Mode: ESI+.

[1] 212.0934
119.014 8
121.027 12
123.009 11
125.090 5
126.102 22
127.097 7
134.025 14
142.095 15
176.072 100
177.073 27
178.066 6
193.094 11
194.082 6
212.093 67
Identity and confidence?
Losses from the precursor: 2 H2O to 176.072. Low-mass fragments fit 127.097 C5H11N4+, 126.102 C6H12N3+. Ranked ion formulas (unconfirmed): C7H18NO4S+ (21% of fragment height). Elutes at 536 s. Energy setting: 14.5.

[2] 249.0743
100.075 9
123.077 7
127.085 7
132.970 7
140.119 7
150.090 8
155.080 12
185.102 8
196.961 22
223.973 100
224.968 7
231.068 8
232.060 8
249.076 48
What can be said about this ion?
Low-mass fragments fit 155.080 C7H11N2O2+, 100.075 C5H10NO+. Elutes at 545 s. Energy setting: 17.

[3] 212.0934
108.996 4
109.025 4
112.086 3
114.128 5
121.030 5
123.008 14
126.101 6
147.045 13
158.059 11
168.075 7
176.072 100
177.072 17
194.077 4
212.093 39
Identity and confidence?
Losses from the precursor: 2 H2O to 176.072. Low-mass fragments fit 126.101 C6H12N3+. Elutes at 551 s. Energy setting: 14.5.

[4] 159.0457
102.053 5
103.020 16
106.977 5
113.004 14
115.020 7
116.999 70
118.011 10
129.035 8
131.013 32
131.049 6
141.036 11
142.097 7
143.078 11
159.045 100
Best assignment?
Losses from the precursor: H2O to 141.036, C2H4 to 131.013, C3H6 to 116.999, C2H6O to 113.004. Elutes at 544 s. Energy setting: 10.

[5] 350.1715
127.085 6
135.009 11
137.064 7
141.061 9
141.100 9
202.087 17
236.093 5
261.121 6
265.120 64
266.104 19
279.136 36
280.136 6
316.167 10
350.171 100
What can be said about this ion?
Likely iron adduct ion: FeC15H34O5+. Estimated probability 0.57. Elutes at 537 s. Energy setting: 26.

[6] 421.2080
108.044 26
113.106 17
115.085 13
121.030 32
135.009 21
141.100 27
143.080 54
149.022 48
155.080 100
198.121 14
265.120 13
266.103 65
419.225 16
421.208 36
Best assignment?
Low-mass fragments fit 155.080 C7H11N2O2+, 143.080 C6H11N2O2+. Elutes at 534 s. Energy setting: 31.

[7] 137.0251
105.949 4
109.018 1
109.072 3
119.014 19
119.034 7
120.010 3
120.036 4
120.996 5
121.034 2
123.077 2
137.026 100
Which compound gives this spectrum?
Losses from the precursor: H2O to 119.014. Elutes at 548 s. Energy setting: 8.5.

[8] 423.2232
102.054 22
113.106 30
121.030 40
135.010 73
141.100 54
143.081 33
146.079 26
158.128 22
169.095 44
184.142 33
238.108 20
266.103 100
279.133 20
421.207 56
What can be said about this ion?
Low-mass fragments fit 169.095 C8H13N2O2+, 158.128 C7H16N3O+, 113.106 C6H13N2+, 102.054 C4H8NO2+. Elutes at 529 s. Energy setting: 31.

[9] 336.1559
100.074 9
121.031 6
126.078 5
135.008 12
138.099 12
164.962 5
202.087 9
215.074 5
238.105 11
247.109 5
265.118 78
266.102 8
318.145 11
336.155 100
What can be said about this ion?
Losses from the precursor: H2O to 318.145. Elutes at 544 s. Energy setting: 24.

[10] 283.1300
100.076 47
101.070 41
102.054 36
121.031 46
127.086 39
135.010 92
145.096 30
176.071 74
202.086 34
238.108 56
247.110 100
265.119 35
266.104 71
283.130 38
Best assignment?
C10H23N2O5S+; most likely C10H22N2O5S as [M+H]+. No structure assigned. Elutes at 544 s. Energy setting: 20.

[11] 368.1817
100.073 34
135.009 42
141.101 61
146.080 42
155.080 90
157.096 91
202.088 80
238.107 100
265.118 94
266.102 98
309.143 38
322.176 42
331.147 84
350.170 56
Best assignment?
Losses from the precursor: H2O to 350.170, CH2O2 to 322.176. Low-mass fragments fit 157.096 C7H13N2O2+, 155.080 C7H11N2O2+, 146.080 C6H12NO3+, 141.101 C7H13N2O+. Ranked ion formulas (unconfirmed): C16H27N5O3P+ (64% of fragment height). Elutes at 549 s. Energy setting: 27.

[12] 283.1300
100.075 43 C5H10NO+
102.054 34 C4H8NO2+
117.100 33
121.030 33 C4H9O2S+
128.069 27 C6H10NO2+
135.011 44
145.095 42
159.044 22
176.072 58 C7H14NO2S+
229.098 32 C10H17N2O2S+
247.108 87 C10H19N2O3S+
265.118 40 C10H21N2O4S+
266.102 100
283.130 38 C10H23N2O5S+ precursor
Annotation?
C10H23N2O5S+; most likely C10H22N2O5S as [M+H]+. No structure assigned. Estimated probability 0.75. Elutes at 551 s. Energy setting: 20.

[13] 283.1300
100.074 23 C5H10NO+
101.069 43 C4H9N2O+
102.054 66 C4H8NO2+
118.083 22
135.010 56 C4H7O3S+
145.096 61 C6H13N2O2+
176.070 58
202.087 39 C9H16NO2S+
229.098 35 C10H17N2O2S+
238.107 26
247.108 91 C10H19N2O3S+
255.136 24
265.117 23
266.103 100 C10H20NO5S+
Identity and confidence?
C10H23N2O5S+; most likely C10H22N2O5S as [M+H]+. No structure assigned. Estimated probability 0.76. Elutes at 536 s. Energy setting: 20.

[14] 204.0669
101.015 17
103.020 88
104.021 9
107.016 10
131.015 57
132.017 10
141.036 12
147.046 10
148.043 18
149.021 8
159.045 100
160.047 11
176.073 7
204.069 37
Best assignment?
Losses from the precursor: CH3NO to 159.045. Elutes at 539 s. Energy setting: 14.

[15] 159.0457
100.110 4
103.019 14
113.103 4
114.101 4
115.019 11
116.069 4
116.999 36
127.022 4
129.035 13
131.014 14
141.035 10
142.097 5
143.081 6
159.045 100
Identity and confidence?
Losses from the precursor: H2O to 141.035, C2H4 to 131.014, CH2O to 129.035, C3H6 to 116.999. Elutes at 552 s. Energy setting: 10.

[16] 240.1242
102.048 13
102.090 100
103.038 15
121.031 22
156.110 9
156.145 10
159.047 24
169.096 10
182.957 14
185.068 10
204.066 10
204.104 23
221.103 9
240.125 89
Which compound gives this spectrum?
Losses from the precursor: 2 H2O to 204.104. Low-mass fragments fit 102.090 C5H12NO+. Elutes at 541 s. Energy setting: 17.

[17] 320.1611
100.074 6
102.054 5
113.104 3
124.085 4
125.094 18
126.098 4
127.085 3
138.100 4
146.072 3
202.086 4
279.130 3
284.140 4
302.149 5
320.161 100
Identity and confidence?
Losses from the precursor: H2O to 302.149, 2 H2O to 284.140. Low-mass fragments fit 102.054 C4H8NO2+. Elutes at 545 s. Energy setting: 23.

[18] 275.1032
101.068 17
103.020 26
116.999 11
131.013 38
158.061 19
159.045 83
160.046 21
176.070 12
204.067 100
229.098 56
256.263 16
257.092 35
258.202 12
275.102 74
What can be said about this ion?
Losses from the precursor: H2O to 257.092, CH2O2 to 229.098. Elutes at 540 s. Energy setting: 20.

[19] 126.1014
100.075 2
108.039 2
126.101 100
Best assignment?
Composition C6H12N3+; not identified further. This scan alone may not settle the call. Elutes at 547 s. Energy setting: 8.

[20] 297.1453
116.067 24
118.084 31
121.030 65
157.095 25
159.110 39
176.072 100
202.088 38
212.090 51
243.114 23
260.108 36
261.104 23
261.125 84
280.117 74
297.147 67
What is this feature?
Losses from the precursor: NH3 to 280.117, 2 H2O to 261.125, 3 H2O to 243.114. Elutes at 544 s. Energy setting: 21.

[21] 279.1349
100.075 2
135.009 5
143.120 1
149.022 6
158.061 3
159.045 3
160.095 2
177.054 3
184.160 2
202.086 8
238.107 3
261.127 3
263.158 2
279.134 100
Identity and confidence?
Low-mass fragments fit 160.095 C7H14NO3+, 100.075 C5H10NO+. Elutes at 544 s. Energy setting: 20.

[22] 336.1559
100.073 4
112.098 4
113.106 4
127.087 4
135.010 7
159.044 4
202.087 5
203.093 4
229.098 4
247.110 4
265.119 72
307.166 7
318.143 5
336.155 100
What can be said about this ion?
Ranked ion formulas (unconfirmed): C13H26N3O5S+ (40% of fragment height). Elutes at 552 s. Energy setting: 24.

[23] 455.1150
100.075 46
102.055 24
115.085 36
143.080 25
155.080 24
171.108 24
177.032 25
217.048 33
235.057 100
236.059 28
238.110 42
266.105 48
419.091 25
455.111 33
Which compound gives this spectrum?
Low-mass fragments fit 155.080 C7H11N2O2+, 143.080 C6H11N2O2+, 115.085 C5H11N2O+, 100.075 C5H10NO+. Ranked ion formulas (unconfirmed): C13H23N6O10S+ (78% of fragment height). Elutes at 529 s. Energy setting: 34.

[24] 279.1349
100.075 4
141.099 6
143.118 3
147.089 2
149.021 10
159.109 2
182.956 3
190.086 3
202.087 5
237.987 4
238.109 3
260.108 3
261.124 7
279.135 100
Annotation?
Losses from the precursor: H2O to 261.124. Low-mass fragments fit 100.075 C5H10NO+. Elutes at 552 s. Energy setting: 20.

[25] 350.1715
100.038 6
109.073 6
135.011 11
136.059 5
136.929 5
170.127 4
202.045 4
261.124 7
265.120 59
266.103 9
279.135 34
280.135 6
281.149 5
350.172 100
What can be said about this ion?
Ranked ion formulas (unconfirmed): C22H24NO3+ (35% of fragment height); C14H28N3O5S+ (52% of fragment height). Top candidate: [M+H]+ of C22H23NO3. Under C22H24NO3+: fragment formulas: 279.135 C19H19O2+, 265.120 C18H17O2+, 261.124 C19H17O+, 100.038 C4H6NO2+. Elutes at 544 s. Energy setting: 26.

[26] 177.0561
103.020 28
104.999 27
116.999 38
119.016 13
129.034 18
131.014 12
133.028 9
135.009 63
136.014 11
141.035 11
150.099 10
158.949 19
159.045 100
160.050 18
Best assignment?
Likely aluminium adduct ion: AlC5H12NO4+. Estimated probability 0.73. Elutes at 534 s. Energy setting: 11.7.

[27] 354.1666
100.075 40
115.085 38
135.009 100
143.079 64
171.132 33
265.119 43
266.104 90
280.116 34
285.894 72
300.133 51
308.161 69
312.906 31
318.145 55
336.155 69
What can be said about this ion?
Losses from the precursor: H2O to 336.155, 2 H2O to 318.145, CH2O2 to 308.161. Elutes at 528 s. Energy setting: 26.

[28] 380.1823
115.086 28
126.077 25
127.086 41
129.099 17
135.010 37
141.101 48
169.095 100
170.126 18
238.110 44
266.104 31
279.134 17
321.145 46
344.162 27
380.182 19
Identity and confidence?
Losses from the precursor: 2 H2O to 344.162. Low-mass fragments fit 169.095 C8H13N2O2+, 141.101 C7H13N2O+, 127.086 C6H11N2O+, 115.086 C5H11N2O+. Elutes at 541 s. Energy setting: 28.

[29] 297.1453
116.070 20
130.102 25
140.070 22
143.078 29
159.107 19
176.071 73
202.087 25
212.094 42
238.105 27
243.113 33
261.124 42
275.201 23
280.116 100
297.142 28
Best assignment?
Losses from the precursor: 2 H2O to 261.124, 3 H2O to 243.113. Low-mass fragments fit 116.070 C5H10NO2+. Elutes at 552 s. Energy setting: 21.

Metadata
Organism or sample type: Homo sapiens
MS platform: Agilent 6550 QTOF
Method: HILIC positive mode
Material: follicular fluid
This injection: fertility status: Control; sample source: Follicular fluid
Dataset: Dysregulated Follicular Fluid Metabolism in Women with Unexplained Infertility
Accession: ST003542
